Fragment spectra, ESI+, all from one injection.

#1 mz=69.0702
[41.039, 100] "C3H5+ (loss of C2H4)",
[42.034, 4],
[54.034, 2],
[53.039, 2],
[65.038, 1]
Ion formula C5H9+; adduct and structure open. Possibly formed in the source. Confidence 0.98.

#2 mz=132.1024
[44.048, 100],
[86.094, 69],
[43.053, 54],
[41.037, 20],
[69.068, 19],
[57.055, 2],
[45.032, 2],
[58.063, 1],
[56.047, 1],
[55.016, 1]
Ion formula C6H14NO2+; adduct and structure open.

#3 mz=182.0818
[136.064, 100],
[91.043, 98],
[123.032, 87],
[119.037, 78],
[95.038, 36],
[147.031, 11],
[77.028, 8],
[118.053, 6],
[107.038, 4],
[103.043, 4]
Ion formula C9H12NO3+; adduct and structure open.

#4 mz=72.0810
[57.058, 100],
[55.055, 68] "C4H7+ (loss of NH3)",
[56.050, 52] "C3H6N+ (loss of CH4)",
[42.034, 48] "C2H4N+ (loss of C2H6)",
[72.081, 36] "C4H10N+ (precursor)",
[44.050, 12] "C2H6N+ (loss of C2H4)",
[44.013, 6],
[54.034, 6],
[43.017, 5],
[56.169, 1]
C4H10N+; most likely C4H9N as [M+H]+. No structure assigned. Confidence 0.97.

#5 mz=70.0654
[70.066, 100] "C4H8N+ (precursor)",
[43.055, 19] "C3H7+ (loss of HCN)",
[68.050, 16],
[41.040, 4],
[42.034, 3] "C2H4N+ (loss of C2H4)",
[53.039, 2] "C4H5+ (loss of NH3)",
[54.034, 1] "C3H4N+ (loss of CH4)",
[44.049, 1] "C2H6N+ (loss of C2H2)",
[43.956, 1]
Ion formula C4H8N+; adduct and structure open. Possibly formed in the source. Confidence 0.99.

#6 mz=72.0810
[57.057, 100],
[55.055, 76] "C4H7+ (loss of NH3)",
[56.050, 75] "C3H6N+ (loss of CH4)",
[42.034, 61] "C2H4N+ (loss of C2H6)",
[72.081, 22] "C4H10N+ (precursor)",
[44.050, 11] "C2H6N+ (loss of C2H4)",
[43.041, 4],
[43.018, 4],
[44.013, 3],
[53.038, 1]
C4H10N+; most likely C4H9N as [M+H]+. No structure assigned. Confidence 0.97.

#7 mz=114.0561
[56.050, 100] "C3H6N+ (loss of C2H2O2)",
[86.060, 17] "C4H8NO+ (loss of CO)",
[59.013, 16] "C2H3O2+ (loss of C3H5N)",
[58.029, 14] "C2H4NO+ (loss of C3H4O)",
[44.050, 13] "C2H6N+ (loss of C3H2O2)",
[68.050, 6] "C4H6N+ (loss of CH2O2)",
[41.039, 5] "C3H5+ (loss of C2H3NO2)",
[42.034, 4] "C2H4N+ (loss of C3H4O2)",
[42.046, 2],
[41.027, 2]
C5H8NO2+; most likely C5H7NO2 as [M+H]+. No structure assigned. Confidence 0.87.
Possible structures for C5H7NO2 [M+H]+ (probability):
N-Methylsuccinimide, CN1C(=O)CCC1=O: 34%
2-ethylidene-1,3-oxazolidin-4-one, CC=C1NC(=O)CO1: 3%
none of these: 63%

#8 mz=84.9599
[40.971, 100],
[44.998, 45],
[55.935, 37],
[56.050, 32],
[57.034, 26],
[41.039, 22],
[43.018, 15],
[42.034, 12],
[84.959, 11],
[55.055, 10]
Mass differences fit CO2 to 40.971.

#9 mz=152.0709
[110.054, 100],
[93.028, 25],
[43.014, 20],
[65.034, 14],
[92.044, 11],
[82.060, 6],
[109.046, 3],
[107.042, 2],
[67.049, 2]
Ion formula C8H10NO2+; adduct and structure open. Some main peaks are unassigned, so the spectrum may be mixed.

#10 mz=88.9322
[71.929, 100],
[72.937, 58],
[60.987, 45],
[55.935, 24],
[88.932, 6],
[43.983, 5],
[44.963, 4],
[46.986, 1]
Reads as inorganic or metal-containing ion. Confidence 0.80.

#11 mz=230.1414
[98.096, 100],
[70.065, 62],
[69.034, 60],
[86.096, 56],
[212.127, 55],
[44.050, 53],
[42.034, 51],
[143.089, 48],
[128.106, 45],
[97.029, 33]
By mass alone: 98.096 C6H12N+, 70.065 C4H8N+, 44.050 C2H6N+, 42.034 C2H4N+.

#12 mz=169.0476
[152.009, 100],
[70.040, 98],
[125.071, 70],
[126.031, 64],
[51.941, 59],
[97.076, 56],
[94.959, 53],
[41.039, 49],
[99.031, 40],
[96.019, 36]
By mass alone: 70.040 C2H4N3+, 41.039 C3H5+.

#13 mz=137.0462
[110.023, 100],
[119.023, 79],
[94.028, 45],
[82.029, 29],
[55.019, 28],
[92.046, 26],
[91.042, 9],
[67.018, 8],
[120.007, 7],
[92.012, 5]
Tentatively Hypoxanthine, Oc1ncnc2nc[nH]c12 (C5H4N4O, [M+H]+).

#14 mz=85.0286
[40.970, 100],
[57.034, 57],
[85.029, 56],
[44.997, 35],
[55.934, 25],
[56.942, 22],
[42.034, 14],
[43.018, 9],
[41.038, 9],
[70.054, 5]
Mass differences fit CO to 57.034. By mass alone: 57.034 C3H5O+, 43.018 C2H3O+, 41.038 C3H5+.

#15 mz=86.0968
[44.050, 100] "C2H6N+ (loss of C3H6)",
[41.039, 78] "C3H5+ (loss of C2H7N)",
[43.054, 77] "C3H7+ (loss of C2H5N)",
[56.050, 48] "C3H6N+ (loss of C2H6)",
[57.058, 30],
[69.069, 10] "C5H9+ (loss of NH3)",
[57.942, 8],
[43.953, 7],
[42.035, 7],
[69.008, 6]
C5H12N+; most likely C5H11N as [M+H]+. No structure assigned. Confidence 0.86.
Possible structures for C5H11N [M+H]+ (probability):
1-propylaziridine, CCCN1CC1: 5%
3-methylbutan-1-imine, CC(C)CC=N: 5%
pentan-2-imine, CCCC(C)=N: 4%
none of these: 86%

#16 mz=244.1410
[185.093, 100],
[227.115, 85] "C9H15N4O3+ (loss of NH3)",
[70.065, 70] "C4H8N+ (loss of C5H10N4O3)",
[209.103, 60] "C9H13N4O2+ (loss of H2O + NH3)",
[60.056, 47],
[115.087, 45] "C5H11N2O+ (loss of C4H7N3O2)",
[138.066, 44] "C6H8N3O+ (loss of C3H10N2O2)",
[150.055, 37],
[60.045, 32] "C2H6NO+ (loss of C7H12N4O2)",
[192.076, 30]
Ion formula C9H18N5O3+; adduct and structure open. Possibly formed in the source. Confidence 0.97.

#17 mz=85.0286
[85.029, 100] "C4H5O2+ (precursor)",
[57.034, 90] "C3H5O+ (loss of CO)",
[44.997, 52] "CHO2+ (loss of C3H4)",
[41.039, 23] "C3H5+ (loss of CO2)",
[40.971, 20],
[43.018, 14] "C2H3O+ (loss of C2H2O)",
[57.051, 13],
[56.050, 6],
[42.034, 6],
[58.074, 4]
Ion formula probably C4H5O2+. The call may need more than this one scan. Confidence 0.84.
Possible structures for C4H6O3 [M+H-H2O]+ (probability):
Succinic acid semialdehyde, O=CCCC(=O)O: 13%
none of these: 87%

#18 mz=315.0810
[315.080, 100] "C10H16N2NaO8+ (precursor)",
[182.042, 16] "C6H9NNaO4+ (loss of C4H7NO4)",
[257.074, 13] "C8H14N2NaO6+ (loss of C2H2O2)",
[143.030, 5],
[183.044, 3],
[196.096, 3],
[239.061, 2],
[138.052, 2] "C5H9NNaO2+ (loss of C5H7NO6)",
[129.102, 2] "C6H13N2O+ (loss of C4H3NaO7)",
[173.042, 2] "C5H10NaO5+ (loss of C5H6N2O3)"
Tentatively EDTA, O=C(O)CN(CCN(CC(=O)O)CC(=O)O)CC(=O)O (C10H16N2O8, [M+Na]+). Likely class: Carboxylic acids and derivatives. Confidence 0.58.
Possible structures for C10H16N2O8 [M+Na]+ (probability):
EDTA, O=C(O)CN(CCN(CC(=O)O)CC(=O)O)CC(=O)O: 58%
none of these: 42%

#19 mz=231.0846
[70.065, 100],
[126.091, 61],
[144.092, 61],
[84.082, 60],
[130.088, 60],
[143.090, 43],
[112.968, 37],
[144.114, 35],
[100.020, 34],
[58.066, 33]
By mass alone: 126.091 C7H12NO+, 70.065 C4H8N+.

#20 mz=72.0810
[57.058, 100],
[55.054, 53] "C4H7+ (loss of NH3)",
[42.035, 50] "C2H4N+ (loss of C2H6)",
[56.050, 33] "C3H6N+ (loss of CH4)",
[72.081, 28] "C4H10N+ (precursor)",
[44.051, 19],
[55.957, 8],
[55.935, 7],
[45.053, 6],
[43.018, 6]
C4H10N+; most likely C4H9N as [M+H]+. No structure assigned. Confidence 0.97.

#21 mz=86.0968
[41.039, 100] "C3H5+ (loss of C2H7N)",
[44.050, 80] "C2H6N+ (loss of C3H6)",
[43.055, 79] "C3H7+ (loss of C2H5N)",
[56.050, 50] "C3H6N+ (loss of C2H6)",
[57.058, 48],
[86.095, 12] "C5H12N+ (precursor)",
[42.034, 10] "C2H4N+ (loss of C3H8)",
[58.066, 6] "C3H8N+ (loss of C2H4)",
[44.013, 3],
[55.056, 3]
C5H12N+; most likely C5H11N as [M+H]+. No structure assigned. Confidence 0.87.
Possible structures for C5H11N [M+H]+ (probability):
1-propylaziridine, CCCN1CC1: 5%
3-methylbutan-1-imine, CC(C)CC=N: 5%
pentan-2-imine, CCCC(C)=N: 4%
none of these: 86%

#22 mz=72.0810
[57.058, 100],
[55.055, 56] "C4H7+ (loss of NH3)",
[42.034, 44] "C2H4N+ (loss of C2H6)",
[56.050, 34] "C3H6N+ (loss of CH4)",
[72.081, 11] "C4H10N+ (precursor)",
[53.039, 5],
[44.050, 4] "C2H6N+ (loss of C2H4)"
C4H10N+; most likely C4H9N as [M+H]+. No structure assigned. Confidence 0.97.

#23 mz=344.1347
[308.111, 100] "C15H18NO6+ (loss of 2 H2O)",
[280.117, 65] "C14H18NO5+ (loss of CH2O2 + H2O)",
[182.081, 62] "C9H12NO3+ (loss of C6H10O5)",
[326.122, 52] "C15H20NO7+ (loss of H2O)",
[165.054, 51] "C9H9O3+ (loss of C6H13NO5)",
[97.029, 20],
[127.039, 17] "C6H7O3+",
[214.087, 17] "C13H12NO2+ (loss of C2H10O6)",
[148.075, 16] "C9H10NO+ (loss of C6H12O7)",
[144.066, 16] "C6H10NO3+"
[M+H]+ of C15H21NO8; probably N-Fructosyl tyrosine, O=C(O)C(Cc1ccc(O)cc1)NCC1(O)OC(CO)C(O)C1O or a near isomer. Likely class: Carboxylic acids and derivatives. Confidence 0.85.
Possible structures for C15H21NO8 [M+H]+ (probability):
N-Fructosyl tyrosine, O=C(O)C(Cc1ccc(O)cc1)NCC1(O)OC(CO)C(O)C1O: 26%
N-(1-deoxy-fructopyranos-1-yl)-tyrosine betaine, O=C(O)C(Cc1ccc(O)cc1)NCC1(O)OCC(O)C(O)C1O: 15%
O=C(O)C(Cc1ccc(O)cc1)NCC(=O)C(O)C(O)C(O)CO: 3%
none of these: 56%

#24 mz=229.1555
[229.155, 100] "C11H21N2O3+ (precursor)",
[142.086, 63] "C7H12NO2+ (loss of C4H9NO)",
[70.065, 47] "C4H8N+ pyrrolinium (proline/pyrrolidine immonium)",
[60.081, 17] "C3H10N+ protonated trimethylamine",
[58.065, 13] "C3H8N+ (loss of C8H13NO3)",
[124.075, 9] "C7H10NO+ (loss of C4H11NO2)",
[114.055, 6] "C5H8NO2+ (loss of C6H13NO)",
[59.073, 4],
[170.080, 2],
[114.091, 2]
[M]+ of C11H21N2O3, probably Tmap, CC(C(=O)N1CCCC1C(=O)[O-])[N+](C)(C)C. Likely class: Carboxylic acids and derivatives. Confidence 0.70.
Possible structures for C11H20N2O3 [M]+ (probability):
Tmap, CC(C(=O)N1CCCC1C(=O)[O-])[N+](C)(C)C: 70%
none of these: 30%

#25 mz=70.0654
[70.065, 100] "C4H8N+ (precursor)",
[43.054, 15] "C3H7+ (loss of HCN)",
[68.049, 13],
[41.039, 7] "C3H5+ (loss of CH3N)",
[42.034, 6] "C2H4N+ (loss of C2H4)",
[42.042, 5],
[53.038, 2] "C4H5+ (loss of NH3)",
[44.050, 2] "C2H6N+ (loss of C2H2)",
[40.027, 1]
C4H8N+; most likely C4H7N as [M+H]+. No structure assigned. Confidence 0.88.

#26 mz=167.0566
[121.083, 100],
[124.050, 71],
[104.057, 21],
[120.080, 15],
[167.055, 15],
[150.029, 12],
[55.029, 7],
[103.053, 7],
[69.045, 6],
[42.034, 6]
Ion formula probably C6H7N4O2+. The call may need more than this one scan. Some main peaks are unassigned, so the spectrum may be mixed.

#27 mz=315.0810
[315.079, 100] "C10H16N2NaO8+ (precursor)",
[182.041, 22],
[257.073, 12] "C8H14N2NaO6+ (loss of C2H2O2)",
[269.011, 2],
[72.079, 2],
[154.009, 2],
[138.051, 2] "C5H9NNaO2+ (loss of C5H7NO6)",
[239.062, 1],
[211.065, 1],
[137.105, 1] "C6H14N2Na+ (loss of C4H2O8)"
Tentatively EDTA, O=C(O)CN(CCN(CC(=O)O)CC(=O)O)CC(=O)O (C10H16N2O8, [M+Na]+). Another ion of the same compound would help confirm this. Confidence 0.59.

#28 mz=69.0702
[41.038, 100] "C3H5+ (loss of C2H4)",
[53.037, 11],
[42.033, 1]
Ion formula probably C5H9+. Another ion of the same compound would help confirm this. Confidence 0.83.

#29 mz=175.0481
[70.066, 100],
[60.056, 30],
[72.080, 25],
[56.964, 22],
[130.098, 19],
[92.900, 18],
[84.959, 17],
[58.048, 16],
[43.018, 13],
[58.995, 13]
By mass alone: 43.018 C2H3O+.

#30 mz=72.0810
[57.058, 100],
[56.050, 37] "C3H6N+ (loss of CH4)",
[55.055, 34] "C4H7+ (loss of NH3)",
[42.034, 31] "C2H4N+ (loss of C2H6)",
[72.081, 12] "C4H10N+ (precursor)",
[70.066, 6],
[44.049, 5] "C2H6N+ (loss of C2H4)",
[55.958, 5],
[55.125, 2],
[55.934, 1]
C4H10N+; most likely C4H9N as [M+H]+. No structure assigned. Confidence 0.97.

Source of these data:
Species: Homo sapiens
Mass spectrometer: 6545 Q-TOF LC/MS
Study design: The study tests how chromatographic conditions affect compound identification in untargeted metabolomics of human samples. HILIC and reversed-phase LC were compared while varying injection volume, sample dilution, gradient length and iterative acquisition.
Sample metadata: dose: 15 uL injection
Title: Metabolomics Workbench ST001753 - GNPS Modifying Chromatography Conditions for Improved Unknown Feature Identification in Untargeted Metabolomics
Keywords: GNPS
